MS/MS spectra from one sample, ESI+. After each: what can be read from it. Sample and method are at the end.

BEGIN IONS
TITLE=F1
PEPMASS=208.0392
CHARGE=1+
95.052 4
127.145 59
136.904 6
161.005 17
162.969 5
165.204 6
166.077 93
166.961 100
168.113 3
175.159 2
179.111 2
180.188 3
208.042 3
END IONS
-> Reads as inorganic or metal-containing ion. A better scan would help confirm this. Retention 1484 s.

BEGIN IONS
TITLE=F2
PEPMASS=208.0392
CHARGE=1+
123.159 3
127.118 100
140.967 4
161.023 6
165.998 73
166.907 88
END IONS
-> Reads as inorganic or metal-containing ion. A better scan would help confirm this. Retention 1524 s.

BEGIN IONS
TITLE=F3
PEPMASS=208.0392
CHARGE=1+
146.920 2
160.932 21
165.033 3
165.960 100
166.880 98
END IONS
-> Reads as inorganic or metal-containing ion. Retention 2089 s.

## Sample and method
Species: Thalassiosira pseudonana
Mass spectrometer: Thermo Scientific LTQ FT Ultra
Extract: 90:10 water:acetonitrile
Method: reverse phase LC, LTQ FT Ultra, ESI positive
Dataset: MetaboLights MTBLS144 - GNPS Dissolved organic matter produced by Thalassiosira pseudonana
